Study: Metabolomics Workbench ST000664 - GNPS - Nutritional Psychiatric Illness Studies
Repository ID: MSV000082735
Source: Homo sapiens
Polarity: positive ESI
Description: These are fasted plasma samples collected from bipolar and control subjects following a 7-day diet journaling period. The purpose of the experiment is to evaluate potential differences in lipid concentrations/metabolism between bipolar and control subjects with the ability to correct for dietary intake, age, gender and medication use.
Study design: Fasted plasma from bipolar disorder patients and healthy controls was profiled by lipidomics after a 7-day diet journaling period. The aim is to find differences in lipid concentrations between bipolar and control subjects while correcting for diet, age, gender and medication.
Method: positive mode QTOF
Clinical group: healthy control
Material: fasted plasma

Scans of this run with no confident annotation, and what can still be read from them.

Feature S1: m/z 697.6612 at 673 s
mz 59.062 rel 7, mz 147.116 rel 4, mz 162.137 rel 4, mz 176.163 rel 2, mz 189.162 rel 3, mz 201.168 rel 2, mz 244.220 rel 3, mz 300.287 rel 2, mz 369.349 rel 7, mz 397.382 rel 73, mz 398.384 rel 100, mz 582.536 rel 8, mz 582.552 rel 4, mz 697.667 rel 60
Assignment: Ranked ion formulas (unconfirmed): C46H85N2O2+ (score 0.11, explains 78%).

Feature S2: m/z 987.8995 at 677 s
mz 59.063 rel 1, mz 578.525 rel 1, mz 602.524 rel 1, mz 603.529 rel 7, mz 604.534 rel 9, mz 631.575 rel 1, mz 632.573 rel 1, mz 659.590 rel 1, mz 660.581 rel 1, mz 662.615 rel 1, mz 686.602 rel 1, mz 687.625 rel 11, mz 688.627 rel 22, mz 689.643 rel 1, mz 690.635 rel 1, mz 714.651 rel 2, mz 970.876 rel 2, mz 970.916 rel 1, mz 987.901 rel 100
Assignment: Best ion formula, uncertain: C62H119N2O6+. Another ion of the same compound would help confirm this.
Peak formulas, by exact mass: 987.901: C62H119N2O6+ precursor; 970.876: C62H116NO6+ (loss of NH3); 690.635: C44H84NO4+; 688.627: C44H82NO4+; 604.534: C38H70NO4+; 603.529: C34H71N2O6+

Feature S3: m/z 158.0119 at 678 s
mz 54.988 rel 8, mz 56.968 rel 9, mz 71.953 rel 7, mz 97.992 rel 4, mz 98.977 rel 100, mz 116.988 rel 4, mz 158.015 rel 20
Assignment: Likely inorganic or metal-containing ion.

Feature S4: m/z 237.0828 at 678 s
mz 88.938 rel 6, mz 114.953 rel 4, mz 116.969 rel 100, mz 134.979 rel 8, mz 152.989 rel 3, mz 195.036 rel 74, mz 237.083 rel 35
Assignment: Likely calcium adduct ion: CaC8H21O3S+.

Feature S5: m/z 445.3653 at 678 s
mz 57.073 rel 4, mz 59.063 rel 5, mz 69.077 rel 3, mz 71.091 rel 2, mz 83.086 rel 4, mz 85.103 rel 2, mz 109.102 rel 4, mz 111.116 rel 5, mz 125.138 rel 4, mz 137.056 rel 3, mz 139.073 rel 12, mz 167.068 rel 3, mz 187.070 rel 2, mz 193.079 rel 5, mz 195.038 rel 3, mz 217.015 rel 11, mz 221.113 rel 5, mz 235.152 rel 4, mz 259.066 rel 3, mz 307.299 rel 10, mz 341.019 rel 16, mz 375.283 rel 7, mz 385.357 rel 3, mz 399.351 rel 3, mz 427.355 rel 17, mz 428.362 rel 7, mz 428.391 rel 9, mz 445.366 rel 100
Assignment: Best ion formula, uncertain: C29H49O3+.

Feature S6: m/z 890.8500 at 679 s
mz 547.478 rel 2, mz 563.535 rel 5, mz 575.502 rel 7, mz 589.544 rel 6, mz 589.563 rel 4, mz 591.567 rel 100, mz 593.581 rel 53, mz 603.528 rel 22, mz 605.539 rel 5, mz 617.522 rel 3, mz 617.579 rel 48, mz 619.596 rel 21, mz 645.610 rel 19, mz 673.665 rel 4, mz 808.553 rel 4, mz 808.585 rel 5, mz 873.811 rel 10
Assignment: Best ion formula, uncertain: C57H112NO5+. Another ion of the same compound would help confirm this.
Peak formulas, by exact mass: 591.567: C39H75O3+

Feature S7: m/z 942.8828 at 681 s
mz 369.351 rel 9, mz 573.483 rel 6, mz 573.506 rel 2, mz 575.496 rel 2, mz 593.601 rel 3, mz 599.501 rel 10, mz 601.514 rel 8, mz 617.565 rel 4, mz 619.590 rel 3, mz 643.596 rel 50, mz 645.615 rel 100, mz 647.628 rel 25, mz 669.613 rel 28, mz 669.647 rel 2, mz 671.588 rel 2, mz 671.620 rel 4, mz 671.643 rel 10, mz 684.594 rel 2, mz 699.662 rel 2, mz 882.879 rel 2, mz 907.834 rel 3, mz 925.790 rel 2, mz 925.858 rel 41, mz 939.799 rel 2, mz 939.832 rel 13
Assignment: Best ion formula, uncertain: C61H116NO5+.
Peak formulas, by exact mass: 925.858: C61H113O5+ (loss of NH3); 645.615: C43H81O3+; 369.351: C27H45+

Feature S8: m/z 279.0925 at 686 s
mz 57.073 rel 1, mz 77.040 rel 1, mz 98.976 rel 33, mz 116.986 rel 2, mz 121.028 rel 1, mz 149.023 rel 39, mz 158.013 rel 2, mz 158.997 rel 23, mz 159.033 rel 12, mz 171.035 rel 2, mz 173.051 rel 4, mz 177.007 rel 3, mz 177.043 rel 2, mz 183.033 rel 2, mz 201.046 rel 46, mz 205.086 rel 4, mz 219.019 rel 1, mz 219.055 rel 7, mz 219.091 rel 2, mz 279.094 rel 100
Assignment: Triphenylphosphine oxide, O=P(c1ccccc1)(c1ccccc1)c1ccccc1 or a close isomer (C18H15OP, [M+H]+).

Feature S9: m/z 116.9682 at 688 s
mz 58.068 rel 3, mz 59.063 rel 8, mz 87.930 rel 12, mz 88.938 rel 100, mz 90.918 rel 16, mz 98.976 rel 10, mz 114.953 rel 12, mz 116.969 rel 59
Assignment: Likely inorganic or metal-containing ion.

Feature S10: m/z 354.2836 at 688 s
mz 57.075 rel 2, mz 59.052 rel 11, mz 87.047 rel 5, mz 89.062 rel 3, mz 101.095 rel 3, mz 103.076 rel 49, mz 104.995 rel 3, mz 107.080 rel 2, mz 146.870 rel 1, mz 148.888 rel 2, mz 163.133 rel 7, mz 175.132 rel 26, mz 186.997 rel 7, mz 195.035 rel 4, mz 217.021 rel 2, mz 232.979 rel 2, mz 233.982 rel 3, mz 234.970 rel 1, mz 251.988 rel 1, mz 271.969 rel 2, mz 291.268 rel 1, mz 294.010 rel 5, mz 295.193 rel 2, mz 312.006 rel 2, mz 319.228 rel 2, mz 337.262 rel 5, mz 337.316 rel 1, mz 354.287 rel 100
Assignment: Ion C17H40NO6+, likely [M+NH4]+ of C17H36O6; structure open. A better scan would help confirm this.
Candidates for C17H36O6 [M+NH4]+, with the chance of each: CCCCOCCOCCOCOCCOCCOCCCC: 0.34; something else: 0.66
Peak formulas, by exact mass: 354.287: C17H40NO6+ precursor; 175.132: C9H19O3+; 163.133: C8H19O3+; 103.076: C5H11O2+; 101.095: C6H13O+

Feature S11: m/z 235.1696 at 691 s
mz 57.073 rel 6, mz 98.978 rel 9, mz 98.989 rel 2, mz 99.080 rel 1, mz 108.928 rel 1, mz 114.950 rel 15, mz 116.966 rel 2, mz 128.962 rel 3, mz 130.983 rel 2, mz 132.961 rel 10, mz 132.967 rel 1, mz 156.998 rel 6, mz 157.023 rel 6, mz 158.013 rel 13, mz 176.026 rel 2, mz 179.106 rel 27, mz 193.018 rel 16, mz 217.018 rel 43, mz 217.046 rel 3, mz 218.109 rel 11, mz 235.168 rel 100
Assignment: Ion C15H23O2+, likely [M+H]+ of C15H22O2; structure open.

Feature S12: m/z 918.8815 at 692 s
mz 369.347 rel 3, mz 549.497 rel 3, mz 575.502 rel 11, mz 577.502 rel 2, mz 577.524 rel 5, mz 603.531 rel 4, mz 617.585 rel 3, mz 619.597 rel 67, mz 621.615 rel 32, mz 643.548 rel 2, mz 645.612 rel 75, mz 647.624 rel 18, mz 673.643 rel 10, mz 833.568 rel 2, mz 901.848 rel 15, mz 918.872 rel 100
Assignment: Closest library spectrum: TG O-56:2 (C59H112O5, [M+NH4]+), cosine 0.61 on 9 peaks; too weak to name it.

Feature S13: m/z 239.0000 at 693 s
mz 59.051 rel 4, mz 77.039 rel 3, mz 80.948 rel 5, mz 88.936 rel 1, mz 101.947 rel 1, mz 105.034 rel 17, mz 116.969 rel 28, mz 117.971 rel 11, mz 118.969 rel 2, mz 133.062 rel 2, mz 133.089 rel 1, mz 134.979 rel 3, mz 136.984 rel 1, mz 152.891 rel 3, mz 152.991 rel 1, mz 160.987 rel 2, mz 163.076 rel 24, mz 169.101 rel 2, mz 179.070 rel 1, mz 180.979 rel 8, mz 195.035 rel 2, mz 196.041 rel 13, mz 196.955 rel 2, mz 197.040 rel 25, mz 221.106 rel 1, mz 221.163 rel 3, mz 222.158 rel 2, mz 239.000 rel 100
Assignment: Small ions: 77.039 C6H5+.

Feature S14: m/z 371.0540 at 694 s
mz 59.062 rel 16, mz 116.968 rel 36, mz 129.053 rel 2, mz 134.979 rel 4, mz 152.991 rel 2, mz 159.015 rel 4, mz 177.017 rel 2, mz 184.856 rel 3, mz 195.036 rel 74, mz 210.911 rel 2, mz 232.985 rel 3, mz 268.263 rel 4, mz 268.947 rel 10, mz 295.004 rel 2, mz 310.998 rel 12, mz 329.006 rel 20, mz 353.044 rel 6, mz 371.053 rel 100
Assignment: Likely metal adduct ion.

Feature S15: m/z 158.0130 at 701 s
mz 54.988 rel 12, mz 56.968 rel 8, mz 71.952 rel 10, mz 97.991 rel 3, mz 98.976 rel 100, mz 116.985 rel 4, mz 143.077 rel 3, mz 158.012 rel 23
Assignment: Likely inorganic or metal-containing ion.

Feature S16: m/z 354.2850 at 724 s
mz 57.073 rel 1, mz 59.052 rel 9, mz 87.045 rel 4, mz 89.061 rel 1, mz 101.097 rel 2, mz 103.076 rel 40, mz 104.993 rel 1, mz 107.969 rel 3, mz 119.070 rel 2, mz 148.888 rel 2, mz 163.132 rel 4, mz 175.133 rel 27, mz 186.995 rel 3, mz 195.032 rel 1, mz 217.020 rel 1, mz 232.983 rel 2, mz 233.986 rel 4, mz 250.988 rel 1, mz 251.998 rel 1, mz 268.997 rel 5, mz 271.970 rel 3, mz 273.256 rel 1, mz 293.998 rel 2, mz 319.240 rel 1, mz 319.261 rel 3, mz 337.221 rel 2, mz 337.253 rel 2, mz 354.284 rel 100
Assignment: Ion C17H40NO6+, likely [M+NH4]+ of C17H36O6; structure open. Class: Organooxygen compounds.
Candidates for C17H36O6 [M+NH4]+, with the chance of each: CCCCOCCOCCOCOCCOCCOCCCC: 0.39; something else: 0.61
Peak formulas, by exact mass: 354.284: C17H40NO6+ precursor; 175.133: C9H19O3+; 163.132: C8H19O3+; 119.070: C5H11O3+; 103.076: C5H11O2+; 101.097: C6H13O+; 87.045: C4H7O2+

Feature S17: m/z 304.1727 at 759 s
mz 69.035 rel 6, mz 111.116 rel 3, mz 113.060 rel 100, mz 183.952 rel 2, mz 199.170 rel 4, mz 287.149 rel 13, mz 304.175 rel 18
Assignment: Likely C=C(C)C(=O)OCCOCCOCCOC(=O)C(=C)C (C14H22O6, [M+NH4]+). Class: Carboxylic acids and derivatives.
Candidates for C14H22O6 [M+NH4]+, with the chance of each: C=C(C)C(=O)OCCOCCOCCOC(=O)C(=C)C: 0.79; something else: 0.21
Peak formulas, by exact mass: 304.175: C14H26NO6+ precursor; 287.149: C14H23O6+ (loss of NH3); 113.060: C6H9O2+

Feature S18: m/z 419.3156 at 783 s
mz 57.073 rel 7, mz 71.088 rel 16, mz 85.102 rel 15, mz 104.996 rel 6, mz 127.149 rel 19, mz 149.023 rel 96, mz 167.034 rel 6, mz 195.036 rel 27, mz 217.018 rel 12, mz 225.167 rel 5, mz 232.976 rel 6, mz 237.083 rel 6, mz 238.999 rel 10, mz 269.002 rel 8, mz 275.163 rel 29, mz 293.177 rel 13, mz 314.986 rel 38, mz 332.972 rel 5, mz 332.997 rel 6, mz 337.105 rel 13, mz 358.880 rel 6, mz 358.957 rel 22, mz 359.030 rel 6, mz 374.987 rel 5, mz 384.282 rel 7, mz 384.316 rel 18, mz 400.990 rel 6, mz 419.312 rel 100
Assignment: Tentatively Diisononyl phthalate, CC(C)CCCCCCOC(=O)c1ccccc1C(=O)OCCCCCCC(C)C or a related isomer (C26H42O4, [M+H]+). Class: Benzene and substituted derivatives.
Candidates for C26H42O4 [M+H]+, with the chance of each: Diisononyl phthalate, CC(C)CCCCCCOC(=O)c1ccccc1C(=O)OCCCCCCC(C)C: 0.52; Bis(3,5,5-trimethylhexyl) phthalate, CC(CCOC(=O)c1ccccc1C(=O)OCCC(C)CC(C)(C)C)CC(C)(C)C: 0.07; Dinonyl phthalate, CCCCCCCCCOC(=O)c1ccccc1C(=O)OCCCCCCCCC: 0.04; something else: 0.37
Peak formulas, by exact mass: 419.312: C26H43O4+ precursor; 293.177: C17H25O4+; 275.163: C17H23O3+; 167.034: C8H7O4+; 149.023: C8H5O3+; 127.149: C9H19+; 85.102: C6H13+

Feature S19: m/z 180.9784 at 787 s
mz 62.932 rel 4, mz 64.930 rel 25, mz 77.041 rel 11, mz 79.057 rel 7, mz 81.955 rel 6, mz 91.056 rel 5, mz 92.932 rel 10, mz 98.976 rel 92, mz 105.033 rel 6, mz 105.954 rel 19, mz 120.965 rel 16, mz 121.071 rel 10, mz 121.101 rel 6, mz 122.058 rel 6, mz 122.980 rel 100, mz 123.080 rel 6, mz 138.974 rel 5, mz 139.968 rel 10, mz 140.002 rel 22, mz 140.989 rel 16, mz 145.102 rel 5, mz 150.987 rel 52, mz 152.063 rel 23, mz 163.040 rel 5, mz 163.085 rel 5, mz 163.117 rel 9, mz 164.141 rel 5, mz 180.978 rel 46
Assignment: Likely inorganic or metal-containing ion.
